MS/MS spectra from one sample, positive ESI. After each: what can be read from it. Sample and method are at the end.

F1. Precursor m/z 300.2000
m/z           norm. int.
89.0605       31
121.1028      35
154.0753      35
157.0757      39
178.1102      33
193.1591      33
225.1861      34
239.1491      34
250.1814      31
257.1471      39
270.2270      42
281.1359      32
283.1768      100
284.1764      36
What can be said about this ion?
Best ion formula, uncertain: C12H30NO7+. This scan alone may not settle the call. Much of the strong signal is not assigned to this ion. Observed at 126 s.

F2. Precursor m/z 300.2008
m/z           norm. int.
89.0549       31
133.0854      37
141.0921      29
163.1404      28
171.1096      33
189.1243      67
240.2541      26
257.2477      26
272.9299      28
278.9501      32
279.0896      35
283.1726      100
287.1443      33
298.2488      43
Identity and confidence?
Mass differences fit NH3 to 283.1726. Fragments with one fitting formula: 141.0921 C8H13O2+. No formula scored well. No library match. Observed at 123 s.

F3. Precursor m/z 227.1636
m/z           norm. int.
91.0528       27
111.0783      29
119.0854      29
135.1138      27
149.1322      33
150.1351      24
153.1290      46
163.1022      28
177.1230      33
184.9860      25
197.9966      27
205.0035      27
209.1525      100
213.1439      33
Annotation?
Composition C13H23O3+; not identified further. Much of the strong signal is not assigned to this ion. Observed at 121 s.

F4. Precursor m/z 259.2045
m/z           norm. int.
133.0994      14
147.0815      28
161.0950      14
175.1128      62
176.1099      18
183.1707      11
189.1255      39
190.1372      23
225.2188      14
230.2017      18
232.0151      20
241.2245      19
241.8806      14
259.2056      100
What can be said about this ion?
[M+H]+ of C18H26O; a weak lead is Tonalide, CC(=O)c1cc2c(cc1C)C(C)(C)C(C)CC2(C)C or something close to it. Confidence 0.67. Observed at 119 s.
Peak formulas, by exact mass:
- m/z 259.2056 precursor
- m/z 189.1255 C13H17O+ (C5H10 lost)
- m/z 175.1128 C12H15O+ (C6H12 lost)
- m/z 161.0950 C11H13O+ (C7H14 lost)
- m/z 147.0815 C10H11O+ (C8H16 lost)
Ranked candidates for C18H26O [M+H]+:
- Tonalide, CC(=O)c1cc2c(cc1C)C(C)(C)C(C)CC2(C)C, p=44%
- traseolide, CC(=O)c1cc2c(cc1C)C(C)(C)C(C)C2C(C)C, p=9%
- something else, p=47%

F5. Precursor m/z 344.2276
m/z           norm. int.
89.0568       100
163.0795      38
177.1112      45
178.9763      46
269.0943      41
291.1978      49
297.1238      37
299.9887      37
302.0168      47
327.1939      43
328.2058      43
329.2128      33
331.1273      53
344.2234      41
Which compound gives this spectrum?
Best ion formula, uncertain: C14H34NO8+. This scan alone may not settle the call. Much of the strong signal is not assigned to this ion. Observed at 104 s.

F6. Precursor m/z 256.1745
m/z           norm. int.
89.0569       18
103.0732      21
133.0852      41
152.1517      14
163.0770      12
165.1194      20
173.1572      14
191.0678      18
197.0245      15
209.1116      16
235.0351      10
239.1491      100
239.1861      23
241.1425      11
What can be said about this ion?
Composition C10H26NO6+; not identified further. This scan alone may not settle the call. Much of the strong signal is not assigned to this ion. Observed at 114 s.

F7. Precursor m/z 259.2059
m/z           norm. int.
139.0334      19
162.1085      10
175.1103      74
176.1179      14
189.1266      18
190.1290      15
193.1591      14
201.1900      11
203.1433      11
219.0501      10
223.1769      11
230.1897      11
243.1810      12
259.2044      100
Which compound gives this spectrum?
[M+H]+ of C18H26O; a weak lead is Tonalide, CC(=O)c1cc2c(cc1C)C(C)(C)C(C)CC2(C)C or something close to it. Confidence 0.67. Observed at 121 s.
Peak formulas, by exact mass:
- m/z 259.2044 precursor
- m/z 203.1433 C14H19O+ (C4H8 lost)
- m/z 193.1591 C13H21O+ (C5H6 lost)
- m/z 189.1266 C13H17O+ (C5H10 lost)
- m/z 175.1103 C12H15O+ (C6H12 lost)
Ranked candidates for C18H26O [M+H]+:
- Tonalide, CC(=O)c1cc2c(cc1C)C(C)(C)C(C)CC2(C)C, p=44%
- something else, p=56%

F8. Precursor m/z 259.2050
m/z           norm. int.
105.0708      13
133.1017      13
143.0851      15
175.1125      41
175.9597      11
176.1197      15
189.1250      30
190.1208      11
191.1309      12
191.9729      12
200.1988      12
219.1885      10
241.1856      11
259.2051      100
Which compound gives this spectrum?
[M+H]+ of C18H26O; a weak lead is Tonalide, CC(=O)c1cc2c(cc1C)C(C)(C)C(C)CC2(C)C or something close to it. Observed at 123 s.

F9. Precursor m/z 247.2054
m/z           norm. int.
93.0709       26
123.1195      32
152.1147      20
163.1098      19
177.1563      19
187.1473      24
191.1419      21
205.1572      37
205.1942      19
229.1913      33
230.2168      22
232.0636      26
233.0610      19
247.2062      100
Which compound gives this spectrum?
Mass differences fit C2H2O to 205.1942, C3H6 to 205.1572, C4H8 to 191.1419. Fragments with one fitting formula: 93.0709 C7H9+. No formula scored well. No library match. Observed at 121 s.

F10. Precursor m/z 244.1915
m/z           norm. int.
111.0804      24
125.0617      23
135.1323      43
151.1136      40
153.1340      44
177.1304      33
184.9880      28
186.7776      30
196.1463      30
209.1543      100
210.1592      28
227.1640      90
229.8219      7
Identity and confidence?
Best ion formula, uncertain: C13H26NO3+. Much of the strong signal is not assigned to this ion. Observed at 96 s.

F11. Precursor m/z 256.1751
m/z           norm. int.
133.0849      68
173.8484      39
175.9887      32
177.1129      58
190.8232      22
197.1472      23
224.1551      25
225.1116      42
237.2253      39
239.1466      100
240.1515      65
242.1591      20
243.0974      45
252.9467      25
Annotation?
Composition C10H26NO6+; not identified further. This scan alone may not settle the call. Much of the strong signal is not assigned to this ion. Observed at 118 s.

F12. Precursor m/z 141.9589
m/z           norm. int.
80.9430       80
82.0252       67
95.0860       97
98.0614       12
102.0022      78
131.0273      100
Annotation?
No formula scored well. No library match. Observed at 107 s.

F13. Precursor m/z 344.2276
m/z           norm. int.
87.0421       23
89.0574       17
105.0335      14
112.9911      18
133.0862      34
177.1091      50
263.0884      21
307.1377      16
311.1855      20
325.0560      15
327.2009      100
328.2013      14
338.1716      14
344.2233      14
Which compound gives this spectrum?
Composition C14H34NO8+; not identified further. This scan alone may not settle the call. Much of the strong signal is not assigned to this ion. Observed at 136 s.

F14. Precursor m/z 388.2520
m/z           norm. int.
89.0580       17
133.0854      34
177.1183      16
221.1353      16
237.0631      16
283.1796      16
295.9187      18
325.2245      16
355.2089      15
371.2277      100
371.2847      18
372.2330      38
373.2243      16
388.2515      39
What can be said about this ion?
Best ion formula, uncertain: C16H38NO9+. This scan alone may not settle the call. Observed at 133 s.

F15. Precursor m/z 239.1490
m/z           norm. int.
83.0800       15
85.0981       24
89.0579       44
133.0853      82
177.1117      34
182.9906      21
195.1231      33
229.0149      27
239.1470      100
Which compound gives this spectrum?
Tentatively pentaethylene glycol, OCCOCCOCCOCCOCCO (C10H22O6, [M+H]+). Class: Organooxygen compounds. This scan alone may not settle the call. Confidence 0.59. Observed at 118 s.
Peak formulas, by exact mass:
- m/z 239.1470 precursor
- m/z 195.1231 C8H19O5+ (C2H4O lost)
- m/z 177.1117 C8H17O4+ (C2H6O2 lost)
- m/z 133.0853 C6H13O3+ (C4H10O3 lost)
Ranked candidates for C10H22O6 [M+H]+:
- pentaethylene glycol, OCCOCCOCCOCCOCCO, p=59%
- something else, p=41%

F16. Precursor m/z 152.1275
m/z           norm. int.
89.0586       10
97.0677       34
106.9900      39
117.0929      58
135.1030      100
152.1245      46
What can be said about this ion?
Composition C6H18NO3+; not identified further. This scan alone may not settle the call. Observed at 120 s.

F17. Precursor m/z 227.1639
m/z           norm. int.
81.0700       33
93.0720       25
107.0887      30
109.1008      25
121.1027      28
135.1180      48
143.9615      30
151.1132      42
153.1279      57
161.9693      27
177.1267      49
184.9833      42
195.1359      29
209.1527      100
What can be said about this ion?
Composition C13H23O3+; not identified further. Observed at 82 s.

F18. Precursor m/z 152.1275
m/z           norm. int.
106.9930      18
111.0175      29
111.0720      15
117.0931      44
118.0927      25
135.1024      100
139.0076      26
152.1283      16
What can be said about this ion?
Composition C6H18NO3+; not identified further. This scan alone may not settle the call. Observed at 85 s.

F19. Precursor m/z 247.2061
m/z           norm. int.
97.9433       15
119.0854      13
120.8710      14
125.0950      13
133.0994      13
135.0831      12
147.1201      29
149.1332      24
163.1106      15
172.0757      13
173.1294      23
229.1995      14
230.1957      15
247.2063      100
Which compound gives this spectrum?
Best ion formula, uncertain: C17H27O+. Much of the strong signal is not assigned to this ion. Observed at 84 s.

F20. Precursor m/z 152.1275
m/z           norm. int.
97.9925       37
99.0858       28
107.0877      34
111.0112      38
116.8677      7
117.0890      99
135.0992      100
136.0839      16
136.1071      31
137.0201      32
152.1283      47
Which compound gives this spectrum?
Composition C6H18NO3+; not identified further. This scan alone may not settle the call. Observed at 126 s.

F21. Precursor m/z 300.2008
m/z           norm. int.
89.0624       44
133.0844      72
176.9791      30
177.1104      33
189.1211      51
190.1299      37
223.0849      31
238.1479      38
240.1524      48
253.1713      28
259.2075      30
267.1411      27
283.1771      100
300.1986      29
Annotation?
No formula scored well. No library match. Observed at 123 s.

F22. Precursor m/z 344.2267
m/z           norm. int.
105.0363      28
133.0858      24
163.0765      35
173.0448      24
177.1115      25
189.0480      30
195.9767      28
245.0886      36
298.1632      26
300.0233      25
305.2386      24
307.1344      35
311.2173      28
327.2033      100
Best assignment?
Best ion formula, uncertain: C14H34NO8+. This scan alone may not settle the call. Observed at 112 s.

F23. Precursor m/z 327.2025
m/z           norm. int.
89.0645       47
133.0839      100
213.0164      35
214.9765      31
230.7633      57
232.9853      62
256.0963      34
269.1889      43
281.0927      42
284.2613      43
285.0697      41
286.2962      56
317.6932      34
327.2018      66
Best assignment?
Best ion formula, uncertain: C14H31O8+. Much of the strong signal is not assigned to this ion. Observed at 132 s.

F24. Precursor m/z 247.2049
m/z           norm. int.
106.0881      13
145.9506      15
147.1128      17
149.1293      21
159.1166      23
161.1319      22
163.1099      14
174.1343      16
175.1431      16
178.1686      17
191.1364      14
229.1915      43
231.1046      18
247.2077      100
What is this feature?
Best ion formula, uncertain: C17H27O+. Observed at 86 s.

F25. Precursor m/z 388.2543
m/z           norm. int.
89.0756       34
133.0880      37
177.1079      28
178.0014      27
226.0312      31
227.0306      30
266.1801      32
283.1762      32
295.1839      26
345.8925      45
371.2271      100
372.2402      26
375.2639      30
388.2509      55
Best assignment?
Best ion formula, uncertain: C16H38NO9+. This scan alone may not settle the call. Much of the strong signal is not assigned to this ion. Observed at 130 s.

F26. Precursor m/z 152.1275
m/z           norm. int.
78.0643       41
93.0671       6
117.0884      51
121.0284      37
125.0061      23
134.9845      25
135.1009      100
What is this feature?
Composition C6H18NO3+; not identified further. This scan alone may not settle the call. Observed at 119 s.

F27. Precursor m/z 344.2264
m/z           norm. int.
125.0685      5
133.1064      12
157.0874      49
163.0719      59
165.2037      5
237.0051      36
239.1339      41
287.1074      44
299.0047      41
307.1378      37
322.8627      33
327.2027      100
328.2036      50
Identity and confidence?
Best ion formula, uncertain: C14H34NO8+. This scan alone may not settle the call. Much of the strong signal is not assigned to this ion. Observed at 110 s.

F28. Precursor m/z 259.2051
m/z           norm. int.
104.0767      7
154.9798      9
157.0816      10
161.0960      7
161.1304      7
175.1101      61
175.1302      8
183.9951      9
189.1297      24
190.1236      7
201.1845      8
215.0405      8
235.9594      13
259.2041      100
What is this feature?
C18H27O+; most likely C18H26O as [M+H]+. No structure assigned. Observed at 83 s.

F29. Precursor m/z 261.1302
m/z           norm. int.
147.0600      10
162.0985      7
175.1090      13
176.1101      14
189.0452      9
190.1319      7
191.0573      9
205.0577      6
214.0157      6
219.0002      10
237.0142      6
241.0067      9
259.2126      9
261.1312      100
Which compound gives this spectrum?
Best ion formula, uncertain: C10H22NaO6+. Another ion of the same compound would help confirm this. Observed at 116 s.

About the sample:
Organism listed for the study: Homo sapiens
Instrument: maXis
Preparation in this study: Products extracted in 50:50 ethanol/water, dried, resuspended with internal standards (fluconazole, amitriptyline); UPLC C18 column, maXis Q-TOF, positive ESI, data-dependent MS/MS, m/z 80-2000.
Material: personal beauty product
Method: UPLC-Q-TOF maXis positive mode
Data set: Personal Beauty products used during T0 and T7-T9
